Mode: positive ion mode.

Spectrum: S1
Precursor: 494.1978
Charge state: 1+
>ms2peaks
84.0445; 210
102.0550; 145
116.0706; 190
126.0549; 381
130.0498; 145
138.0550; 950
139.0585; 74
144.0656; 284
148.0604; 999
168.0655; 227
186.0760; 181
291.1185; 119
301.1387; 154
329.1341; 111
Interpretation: [M+H]+ of C19H31N3O12; a weak lead is CC(=O)NC1C(O)OC(CO)C(O)C1OC(C)C(=O)NC(C)C(=O)NC(CCC(=O)O)C(=O)O or something close to it. Estimated probability 0.59. RT 31 s.
Peaks:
  84.0445: C4H6NO+
  102.0550: C4H8NO2+
  116.0706: C5H10NO2+
  126.0549: C6H8NO2+
  130.0498: C5H8NO3+
  138.0550: C7H8NO2+
  144.0656: C6H10NO3+
  148.0604: C5H10NO4+
  168.0655: C8H10NO3+
  186.0760: C8H12NO4+
  291.1185: C11H19N2O7+
  301.1387: C13H21N2O6+
  329.1341: C14H21N2O7+
Possible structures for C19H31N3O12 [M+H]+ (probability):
  CC(=O)NC1C(O)OC(CO)C(O)C1OC(C)C(=O)NC(C)C(=O)NC(CCC(=O)O)C(=O)O, p=59%
  other, p=41%

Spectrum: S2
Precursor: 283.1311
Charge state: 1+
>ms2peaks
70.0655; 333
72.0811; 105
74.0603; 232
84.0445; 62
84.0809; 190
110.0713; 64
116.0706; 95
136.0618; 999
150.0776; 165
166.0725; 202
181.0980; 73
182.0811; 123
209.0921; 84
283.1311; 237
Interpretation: Composition C13H19N2O5+; not identified further. RT 31 s.

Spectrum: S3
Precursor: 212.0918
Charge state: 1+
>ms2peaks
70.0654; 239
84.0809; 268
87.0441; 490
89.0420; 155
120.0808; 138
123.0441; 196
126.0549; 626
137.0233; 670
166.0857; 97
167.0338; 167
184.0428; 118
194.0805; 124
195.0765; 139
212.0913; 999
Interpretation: Ion C10H14NO4+, likely [M+H]+ of C10H13NO4; structure open. Estimated probability 0.73. RT 31 s.
Peaks:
  70.0654: C4H8N+
  84.0809: C5H10N+
  87.0441: C4H7O2+
  120.0808: C8H10N+
  123.0441: C7H7O2+
  126.0549: C6H8NO2+
  137.0233: C7H5O3+
  166.0857: C9H12NO2+
  167.0338: C8H7O4+
  194.0805: C10H12NO3+
  212.0913: C10H14NO4+ (precursor)

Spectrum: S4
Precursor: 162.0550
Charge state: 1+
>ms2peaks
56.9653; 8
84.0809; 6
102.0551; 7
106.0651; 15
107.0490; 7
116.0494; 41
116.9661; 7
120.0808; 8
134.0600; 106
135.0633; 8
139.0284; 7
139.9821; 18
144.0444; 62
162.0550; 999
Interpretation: Ion C9H8NO2+, likely [M+H]+ of C9H7NO2; structure open. Estimated probability 0.86. RT 32 s.
Peaks:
  106.0651: C7H8N+
  107.0490: C7H7O+
  116.0494: C8H6N+
  134.0600: C8H8NO+
  144.0444: C9H6NO+
  162.0550: C9H8NO2+ (precursor)

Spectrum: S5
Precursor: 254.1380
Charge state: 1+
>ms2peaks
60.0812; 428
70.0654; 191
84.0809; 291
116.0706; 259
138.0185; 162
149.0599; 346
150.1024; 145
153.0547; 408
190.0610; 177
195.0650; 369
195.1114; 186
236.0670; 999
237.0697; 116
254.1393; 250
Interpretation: Composition C13H20NO4+; not identified further. Likely class: Carboxylic acids and derivatives. A better scan would help confirm this. Estimated probability 0.93. RT 32 s.
Peaks:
  60.0812: C3H10N+
  70.0654: C4H8N+
  84.0809: C5H10N+
  116.0706: C5H10NO2+
  138.0185: C6H4NO3+
  149.0599: C9H9O2+
  153.0547: C8H9O3+
  195.0650: C10H11O4+
  254.1393: C13H20NO4+ (precursor)

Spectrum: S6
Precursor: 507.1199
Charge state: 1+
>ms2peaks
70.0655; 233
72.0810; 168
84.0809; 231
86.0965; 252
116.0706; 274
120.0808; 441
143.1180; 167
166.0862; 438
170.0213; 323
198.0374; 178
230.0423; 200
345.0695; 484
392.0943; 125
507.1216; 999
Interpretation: Mass differences fit C6H10O5 to 345.0695. Fragments with one fitting formula: 120.0808 C8H10N+, 116.0706 C5H10NO2+, 86.0965 C5H12N+, 84.0809 C5H10N+, 72.0810 C4H10N+, 70.0655 C4H8N+. Commonly read as 120.0808 (phenylalanine immonium), 86.0965 (leucine or isoleucine immonium), 84.0809 (lysine or pipecolate immonium), though other structures fit. No confident formula. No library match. RT 33 s.

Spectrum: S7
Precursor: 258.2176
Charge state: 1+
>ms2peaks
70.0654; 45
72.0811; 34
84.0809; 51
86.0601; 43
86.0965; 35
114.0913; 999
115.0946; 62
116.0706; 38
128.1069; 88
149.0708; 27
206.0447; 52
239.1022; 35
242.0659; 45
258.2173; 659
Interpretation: Ion C13H28N3O2+, likely [M+H]+ of C13H27N3O2; structure open. Estimated probability 0.83. RT 33 s.
Peaks:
  70.0654: C4H8N+
  84.0809: C5H10N+
  86.0601: C4H8NO+
  114.0913: C6H12NO+
  128.1069: C7H14NO+
  258.2173: C13H28N3O2+ (precursor)
Possible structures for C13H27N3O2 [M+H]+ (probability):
  N-[4-[3-(propanoylamino)propylamino]butyl]propanamide, CCC(=O)NCCCCNCCCNC(=O)CC, p=25%
  CCCC(=O)NCCCNCCCCNC(C)=O (in silico), p=3%
  other, p=72%

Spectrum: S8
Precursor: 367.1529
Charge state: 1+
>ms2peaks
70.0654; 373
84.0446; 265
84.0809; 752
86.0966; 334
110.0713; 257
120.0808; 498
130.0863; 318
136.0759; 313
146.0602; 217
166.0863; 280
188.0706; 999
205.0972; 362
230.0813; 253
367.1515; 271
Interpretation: Fragments with one fitting formula: 120.0808 C8H10N+, 86.0966 C5H12N+, 84.0809 C5H10N+, 84.0446 C4H6NO+, 70.0654 C4H8N+. Commonly read as 120.0808 (phenylalanine immonium), 86.0966 (leucine or isoleucine immonium), 84.0809 (lysine or pipecolate immonium), though other structures fit. Formula candidates: C14H27N2O7S+ 0.35. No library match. RT 34 s.

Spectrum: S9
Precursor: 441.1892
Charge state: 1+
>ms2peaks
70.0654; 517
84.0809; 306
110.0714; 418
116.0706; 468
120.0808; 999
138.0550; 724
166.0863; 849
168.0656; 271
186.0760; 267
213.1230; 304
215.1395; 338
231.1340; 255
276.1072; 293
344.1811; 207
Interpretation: Ion C20H29N2O9+, likely [M+H]+ of C20H28N2O9; structure open. Estimated probability 0.76. RT 34 s.
Peaks:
  70.0654: C4H8N+
  84.0809: C5H10N+
  116.0706: C5H10NO2+
  120.0808: C8H10N+
  138.0550: C7H8NO2+
  166.0863: C9H12NO2+
  168.0656: C8H10NO3+
  186.0760: C8H12NO4+
  213.1230: C10H17N2O3+
  215.1395: C10H19N2O3+
  231.1340: C10H19N2O4+
  276.1072: C11H18NO7+
  344.1811: C17H28O7+•
Possible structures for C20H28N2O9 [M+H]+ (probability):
  CC(=O)NC1C(O)OC(CO)C(O)C1OC(C)C(=O)NC(Cc1ccccc1)C(=O)O (in silico), p=12%
  other, p=88%

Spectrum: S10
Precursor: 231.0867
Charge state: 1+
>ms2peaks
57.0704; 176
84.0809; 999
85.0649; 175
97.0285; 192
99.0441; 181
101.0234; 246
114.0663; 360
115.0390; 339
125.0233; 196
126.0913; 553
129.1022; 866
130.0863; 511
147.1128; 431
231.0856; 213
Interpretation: Mass differences fit C5H8O4 to 99.0441. Fragments with one fitting formula: 115.0390 C5H7O3+, 101.0234 C4H5O3+, 84.0809 C5H10N+, 57.0704 C4H9+. Commonly read as 84.0809 (lysine or pipecolate immonium), though other structures fit. No confident formula. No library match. RT 35 s.

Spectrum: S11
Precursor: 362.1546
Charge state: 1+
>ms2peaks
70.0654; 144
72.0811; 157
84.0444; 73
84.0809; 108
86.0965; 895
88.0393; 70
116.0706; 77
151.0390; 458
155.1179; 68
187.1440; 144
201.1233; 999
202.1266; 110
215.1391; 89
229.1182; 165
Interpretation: [M+H]+ of C14H23N3O8; a weak lead is Asp-Leu-Asp, CC(C)CC(NC(=O)C(N)CC(=O)O)C(=O)NC(CC(=O)O)C(=O)O or something close to it. Estimated probability 0.52. RT 36 s.
Peaks:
  70.0654: C4H8N+
  72.0811: C4H10N+
  84.0444: C4H6NO+
  84.0809: C5H10N+
  86.0965: C5H12N+
  88.0393: C3H6NO2+
  116.0706: C5H10NO2+
  151.0390: C8H7O3+
  155.1179: C8H15N2O+
  187.1440: C9H19N2O2+
  201.1233: C9H17N2O3+
  215.1391: C10H19N2O3+
  229.1182: C10H17N2O4+
Possible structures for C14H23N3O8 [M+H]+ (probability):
  Asp-Ile-Asp, CCC(C)C(NC(=O)C(N)CC(=O)O)C(=O)NC(CC(=O)O)C(=O)O, p=10%
  Asp-Leu-Asp, CC(C)CC(NC(=O)C(N)CC(=O)O)C(=O)NC(CC(=O)O)C(=O)O, p=8%
  CC(C)CC(NC(=O)CC(N)C(=O)O)C(=O)NC(CC(=O)O)C(=O)O (in silico), p=4%
  other, p=78%

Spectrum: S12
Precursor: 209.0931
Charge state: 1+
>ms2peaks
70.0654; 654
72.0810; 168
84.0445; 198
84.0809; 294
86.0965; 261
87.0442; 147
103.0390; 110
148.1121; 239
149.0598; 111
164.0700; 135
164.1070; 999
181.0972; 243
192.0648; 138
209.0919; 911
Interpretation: Composition C10H13N2O3+; not identified further. A better scan would help confirm this. Estimated probability 0.97. RT 36 s.
Peaks:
  70.0654: C4H8N+
  72.0810: C4H10N+
  84.0445: C4H6NO+
  84.0809: C5H10N+
  87.0442: C4H7O2+
  103.0390: C4H7O3+
  149.0598: C9H9O2+
  164.0700: C9H10NO2+
  181.0972: C9H13N2O2+
  192.0648: C10H10NO3+
  209.0919: C10H13N2O3+ (precursor)

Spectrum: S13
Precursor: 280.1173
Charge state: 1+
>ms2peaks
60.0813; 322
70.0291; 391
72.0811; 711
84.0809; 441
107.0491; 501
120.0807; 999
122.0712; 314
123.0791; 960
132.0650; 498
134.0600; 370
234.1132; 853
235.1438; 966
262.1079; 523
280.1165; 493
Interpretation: Ion formula probably C14H18NO5+. Estimated probability 0.56. RT 37 s.
Peaks:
  60.0813: C3H10N+
  70.0291: C3H4NO+
  72.0811: C4H10N+
  84.0809: C5H10N+
  107.0491: C7H7O+
  120.0807: C8H10N+
  132.0650: C5H10NO3+
  134.0600: C8H8NO+
  234.1132: C13H16NO3+
  262.1079: C14H16NO4+
  280.1165: C14H18NO5+ (precursor)

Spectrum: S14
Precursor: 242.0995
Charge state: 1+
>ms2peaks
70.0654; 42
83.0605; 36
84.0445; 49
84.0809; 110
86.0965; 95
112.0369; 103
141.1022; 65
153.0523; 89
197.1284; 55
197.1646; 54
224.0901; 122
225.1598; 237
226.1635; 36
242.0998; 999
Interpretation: Composition C9H17NNaO5+; not identified further. Estimated probability 0.98. RT 37 s.
Peaks:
  70.0654: C4H8N+
  84.0445: C4H6NO+
  84.0809: C5H10N+
  86.0965: C5H12N+
  112.0369: C3H7NNaO2+
  153.0523: C6H10NaO3+
  224.0901: C9H15NNaO4+
  242.0998: C9H17NNaO5+ (precursor)

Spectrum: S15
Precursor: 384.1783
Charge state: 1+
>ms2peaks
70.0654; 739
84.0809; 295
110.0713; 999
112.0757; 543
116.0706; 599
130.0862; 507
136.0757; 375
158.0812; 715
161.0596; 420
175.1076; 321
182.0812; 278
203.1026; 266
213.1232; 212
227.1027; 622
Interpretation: Ion C17H26N3O7+, likely [M+H]+ of C17H25N3O7; structure open. A better scan would help confirm this. Estimated probability 0.73. RT 37 s.
Peaks:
  70.0654: C4H8N+
  84.0809: C5H10N+
  110.0713: C5H8N3+
  112.0757: C6H10NO+
  116.0706: C5H10NO2+
  130.0862: C6H12NO2+
  136.0757: C8H10NO+
  158.0812: C7H12NO3+
  161.0596: C10H9O2+
  175.1076: C7H15N2O3+
  182.0812: C9H12NO3+
  203.1026: C8H15N2O4+
  213.1232: C10H17N2O3+
  227.1027: C10H15N2O4+
Possible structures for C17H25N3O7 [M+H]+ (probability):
  Thr-Thr-Tyr, CC(O)C(N)C(=O)NC(C(=O)NC(Cc1ccc(O)cc1)C(=O)O)C(C)O, p=50%
  other, p=50%

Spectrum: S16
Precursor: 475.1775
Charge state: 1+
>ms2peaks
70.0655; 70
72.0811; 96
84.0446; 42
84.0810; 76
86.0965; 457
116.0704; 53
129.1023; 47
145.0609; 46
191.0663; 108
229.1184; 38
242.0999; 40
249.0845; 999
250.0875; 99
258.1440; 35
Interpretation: Fragments with one fitting formula: 116.0704 C5H10NO2+, 86.0965 C5H12N+, 84.0810 C5H10N+, 72.0811 C4H10N+, 70.0655 C4H8N+. Commonly read as 86.0965 (leucine or isoleucine immonium), though other structures fit. No confident formula. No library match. RT 38 s.

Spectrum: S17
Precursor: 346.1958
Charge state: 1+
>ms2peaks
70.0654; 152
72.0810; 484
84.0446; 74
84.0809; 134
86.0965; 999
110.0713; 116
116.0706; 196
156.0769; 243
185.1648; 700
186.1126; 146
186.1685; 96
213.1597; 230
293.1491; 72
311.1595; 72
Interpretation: Ion C15H28N3O6+, likely [M+H]+ of C15H27N3O6; structure open. Likely class: Polypeptides. Estimated probability 0.93. RT 38 s.
Peaks:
  70.0654: C4H8N+
  72.0810: C4H10N+
  84.0446: C4H6NO+
  84.0809: C5H10N+
  86.0965: C5H12N+
  110.0713: C5H8N3+
  116.0706: C5H10NO2+
  156.0769: C6H10N3O2+
  185.1648: C10H21N2O+
  186.1126: C9H16NO3+
  213.1597: C11H21N2O2+
  293.1491: C15H21N2O4+
  311.1595: C15H23N2O5+
Possible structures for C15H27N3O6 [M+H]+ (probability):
  Val-Leu-Asp, CC(C)CC(NC(=O)C(N)C(C)C)C(=O)NC(CC(=O)O)C(=O)O, p=11%
  Val-Ile-Asp, CCC(C)C(NC(=O)C(N)C(C)C)C(=O)NC(CC(=O)O)C(=O)O, p=5%
  Leu-Val-Asp, CC(C)CC(N)C(=O)NC(C(=O)NC(CC(=O)O)C(=O)O)C(C)C, p=3%
  other, p=81%

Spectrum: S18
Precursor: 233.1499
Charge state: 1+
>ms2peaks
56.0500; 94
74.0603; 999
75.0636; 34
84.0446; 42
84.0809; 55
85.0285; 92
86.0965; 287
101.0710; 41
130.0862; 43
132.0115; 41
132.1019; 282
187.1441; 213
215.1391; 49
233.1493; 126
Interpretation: Ion C10H21N2O4+, likely [M+H]+ of C10H20N2O4; structure open. Likely class: Carboxylic acids and derivatives. Estimated probability 0.97. RT 38 s.
Peaks:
  56.0500: C3H6N+
  74.0603: C3H8NO+
  84.0446: C4H6NO+
  84.0809: C5H10N+
  85.0285: C4H5O2+
  86.0965: C5H12N+
  101.0710: C4H9N2O+
  130.0862: C6H12NO2+
  132.1019: C6H14NO2+
  187.1441: C9H19N2O2+
  215.1391: C10H19N2O3+
  233.1493: C10H21N2O4+ (precursor)
Possible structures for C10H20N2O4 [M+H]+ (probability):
  Threonylleucine, CC(C)CC(NC(=O)C(N)C(C)O)C(=O)O, p=30%
  Thr-Ile, CCC(C)C(NC(=O)C(N)C(C)O)C(=O)O, p=10%
  other, p=60%

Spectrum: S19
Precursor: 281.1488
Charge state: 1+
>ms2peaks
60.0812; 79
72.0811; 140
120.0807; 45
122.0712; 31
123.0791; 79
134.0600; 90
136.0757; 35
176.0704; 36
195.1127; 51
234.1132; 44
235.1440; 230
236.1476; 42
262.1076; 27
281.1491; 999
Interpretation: Composition C14H21N2O4+; not identified further. Likely class: Carboxylic acids and derivatives. Estimated probability 0.98. RT 39 s.
Peaks:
  60.0812: C3H10N+
  72.0811: C4H10N+
  120.0807: C8H10N+
  134.0600: C8H8NO+
  136.0757: C8H10NO+
  176.0704: C10H10NO2+
  195.1127: C10H15N2O2+
  234.1132: C13H16NO3+
  235.1440: C13H19N2O2+
  281.1491: C14H21N2O4+ (precursor)
Possible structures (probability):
  C[N+](C)(C)CC(=O)NC(Cc1ccc(O)cc1)C(=O)O as [M]+, p=30%
  Val-Tyr, CC(C)C(N)C(=O)NC(Cc1ccc(O)cc1)C(=O)O as [M+H]+, p=9%
  other, p=61%

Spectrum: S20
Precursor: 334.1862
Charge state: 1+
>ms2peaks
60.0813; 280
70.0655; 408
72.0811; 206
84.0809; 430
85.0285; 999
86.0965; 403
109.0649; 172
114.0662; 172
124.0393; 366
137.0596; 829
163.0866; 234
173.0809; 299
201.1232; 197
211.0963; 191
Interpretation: Fragments with one fitting formula: 86.0965 C5H12N+, 85.0285 C4H5O2+, 84.0809 C5H10N+, 72.0811 C4H10N+, 70.0655 C4H8N+, 60.0813 C3H10N+. Commonly read as 86.0965 (leucine or isoleucine immonium), 85.0285 (the acylcarnitine marker), 84.0809 (lysine or pipecolate immonium), though other structures fit. No confident formula. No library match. RT 39 s.

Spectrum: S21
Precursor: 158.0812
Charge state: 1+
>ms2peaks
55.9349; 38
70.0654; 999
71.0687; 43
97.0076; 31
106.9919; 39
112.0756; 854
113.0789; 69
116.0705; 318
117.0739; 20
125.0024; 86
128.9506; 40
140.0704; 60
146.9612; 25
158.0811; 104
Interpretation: [M+H]+ of C7H11NO3, probably N-acetylproline, CC(=O)N1CCCC1C(=O)O. Estimated probability 0.70. RT 40 s.
Peaks:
  70.0654: C4H8N+ pyrrolinium (proline/pyrrolidine immonium)
  112.0756: C6H10NO+
  116.0705: C5H10NO2+
  140.0704: C7H10NO2+
  158.0811: C7H12NO3+ (precursor)
Possible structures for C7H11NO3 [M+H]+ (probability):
  N-acetylproline, CC(=O)N1CCCC1C(=O)O, p=70%
  other, p=30%

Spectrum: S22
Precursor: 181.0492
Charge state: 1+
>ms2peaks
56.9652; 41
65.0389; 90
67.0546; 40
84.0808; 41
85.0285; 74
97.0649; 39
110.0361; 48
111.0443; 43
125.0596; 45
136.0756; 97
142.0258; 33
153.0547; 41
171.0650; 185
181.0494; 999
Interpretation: Mass differences fit CO to 153.0547. Fragments with one fitting formula: 85.0285 C4H5O2+, 67.0546 C5H7+, 65.0389 C5H5+. No confident formula. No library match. RT 40 s.

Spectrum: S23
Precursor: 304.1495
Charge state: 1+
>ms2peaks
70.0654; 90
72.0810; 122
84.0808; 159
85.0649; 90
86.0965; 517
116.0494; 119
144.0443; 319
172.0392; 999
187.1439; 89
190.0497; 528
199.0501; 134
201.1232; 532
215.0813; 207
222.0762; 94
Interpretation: Ion C12H22N3O6+, likely [M+H]+ of C12H21N3O6; structure open. A better scan would help confirm this. Estimated probability 0.87. RT 41 s.
Peaks:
  70.0654: C4H8N+
  72.0810: C4H10N+
  84.0808: C5H10N+
  85.0649: C5H9O+
  86.0965: C5H12N+
  116.0494: C8H6N+
  144.0443: C9H6NO+
  172.0392: C10H6NO2+
  187.1439: C9H19N2O2+
  190.0497: C10H8NO3+
  201.1232: C9H17N2O3+
  215.0813: C12H11N2O2+
  222.0762: C11H12NO4+
Possible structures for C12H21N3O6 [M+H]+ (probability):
  Gly-Asp-Ile, CCC(C)C(NC(=O)C(CC(=O)O)NC(=O)CN)C(=O)O, p=12%
  Gly-Asp-Leu, CC(C)CC(NC(=O)C(CC(=O)O)NC(=O)CN)C(=O)O, p=6%
  Asp-Gly-Leu, CC(C)CC(NC(=O)CNC(=O)C(N)CC(=O)O)C(=O)O, p=3%
  other, p=79%

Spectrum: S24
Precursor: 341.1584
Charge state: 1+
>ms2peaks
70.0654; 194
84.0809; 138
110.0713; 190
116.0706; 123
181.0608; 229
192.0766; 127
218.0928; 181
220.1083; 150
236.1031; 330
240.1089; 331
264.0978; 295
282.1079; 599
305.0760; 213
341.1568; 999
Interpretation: Fragments with one fitting formula: 116.0706 C5H10NO2+, 84.0809 C5H10N+, 70.0654 C4H8N+. Commonly read as 84.0809 (lysine or pipecolate immonium), 70.0654 (proline immonium), though other structures fit. No confident formula. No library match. RT 41 s.

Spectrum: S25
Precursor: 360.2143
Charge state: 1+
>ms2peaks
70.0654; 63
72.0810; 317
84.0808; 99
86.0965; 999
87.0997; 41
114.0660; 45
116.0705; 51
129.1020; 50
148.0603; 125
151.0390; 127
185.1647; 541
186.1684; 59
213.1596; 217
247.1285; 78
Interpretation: [M+H]+ of C16H29N3O6; a weak lead is Leu-Val-Glu, CC(C)CC(N)C(=O)NC(C(=O)NC(CCC(=O)O)C(=O)O)C(C)C or something close to it. Likely class: Polypeptides. Estimated probability 0.50. RT 41 s.
Peaks:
  70.0654: C4H8N+
  72.0810: C4H10N+
  84.0808: C5H10N+
  86.0965: C5H12N+
  114.0660: C4H8N3O+
  116.0705: C5H10NO2+
  129.1020: C6H13N2O+
  148.0603: C5H10NO4+
  151.0390: C8H7O3+
  185.1647: C10H21N2O+
  213.1596: C11H21N2O2+
  247.1285: C10H19N2O5+
Possible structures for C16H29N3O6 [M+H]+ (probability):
  Leu-Val-Glu, CC(C)CC(N)C(=O)NC(C(=O)NC(CCC(=O)O)C(=O)O)C(C)C, p=8%
  Val-Leu-Glu, CC(C)CC(NC(=O)C(N)C(C)C)C(=O)NC(CCC(=O)O)C(=O)O, p=6%
  other, p=86%

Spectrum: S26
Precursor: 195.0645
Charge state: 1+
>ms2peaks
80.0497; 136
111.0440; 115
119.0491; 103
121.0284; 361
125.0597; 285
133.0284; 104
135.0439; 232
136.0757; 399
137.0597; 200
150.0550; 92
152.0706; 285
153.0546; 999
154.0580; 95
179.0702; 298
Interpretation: Ion C10H11O4+, likely [M+H]+ of C10H10O4; structure open. Estimated probability 0.89. RT 42 s.
Peaks:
  111.0440: C6H7O2+
  119.0491: C8H7O+
  121.0284: C7H5O2+
  125.0597: C7H9O2+
  133.0284: C8H5O2+
  135.0439: C8H7O2+
  137.0597: C8H9O2+
  153.0546: C8H9O3+

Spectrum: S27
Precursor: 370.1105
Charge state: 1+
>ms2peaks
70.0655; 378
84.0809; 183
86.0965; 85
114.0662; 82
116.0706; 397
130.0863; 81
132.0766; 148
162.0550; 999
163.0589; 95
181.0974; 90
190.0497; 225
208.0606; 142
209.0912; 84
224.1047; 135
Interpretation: Ion formula probably C16H20NO9+. A better scan would help confirm this. Estimated probability 0.73. RT 42 s.
Peaks:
  70.0655: C4H8N+
  84.0809: C5H10N+
  86.0965: C5H12N+
  116.0706: C5H10NO2+
  130.0863: C6H12NO2+
  162.0550: C9H8NO2+
  190.0497: C10H8NO3+
  208.0606: C10H10NO4+
  224.1047: C12H16O4+•

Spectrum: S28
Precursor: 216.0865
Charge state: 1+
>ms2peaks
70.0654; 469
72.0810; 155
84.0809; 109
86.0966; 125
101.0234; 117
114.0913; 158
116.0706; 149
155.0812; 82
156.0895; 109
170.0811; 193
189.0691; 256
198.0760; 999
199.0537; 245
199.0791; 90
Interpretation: [M+H]+ of C9H13NO5; best candidate, uncertain: Succinyl-L-proline, O=C(O)CCC(=O)N1CCCC1C(=O)O. Estimated probability 0.59. RT 43 s.
Peaks:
  70.0654: C4H8N+
  72.0810: C4H10N+
  84.0809: C5H10N+
  86.0966: C5H12N+
  101.0234: C4H5O3+
  114.0913: C6H12NO+
  116.0706: C5H10NO2+
  170.0811: C8H12NO3+
  198.0760: C9H12NO4+
Possible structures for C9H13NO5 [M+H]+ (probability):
  Succinyl-L-proline, O=C(O)CCC(=O)N1CCCC1C(=O)O, p=59%
  other, p=41%

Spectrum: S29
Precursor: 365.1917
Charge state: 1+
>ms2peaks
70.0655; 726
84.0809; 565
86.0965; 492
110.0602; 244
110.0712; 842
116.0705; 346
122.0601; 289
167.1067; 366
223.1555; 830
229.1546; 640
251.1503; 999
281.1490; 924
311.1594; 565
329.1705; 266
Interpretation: Ion C15H29N2O8+, likely [M+H]+ of C15H28N2O8; structure open. A better scan would help confirm this. Estimated probability 0.75. RT 43 s.
Peaks:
  70.0655: C4H8N+
  84.0809: C5H10N+
  86.0965: C5H12N+
  110.0602: C6H8NO+
  116.0705: C5H10NO2+
  122.0601: C7H8NO+
  167.1067: C10H15O2+
  223.1555: C10H23O5+
  229.1546: C11H21N2O3+
  251.1503: C11H23O6+
  281.1490: C14H21N2O4+
  311.1594: C15H23N2O5+
  329.1705: C15H25N2O6+

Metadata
Sample origin: Mus musculus
Acquired on: Q Exactive
Preparation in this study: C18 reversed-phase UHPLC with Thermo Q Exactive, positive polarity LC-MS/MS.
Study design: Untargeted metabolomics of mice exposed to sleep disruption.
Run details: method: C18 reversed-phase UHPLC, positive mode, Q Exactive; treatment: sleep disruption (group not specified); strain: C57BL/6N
Data set: ONR MouseStudy
Repository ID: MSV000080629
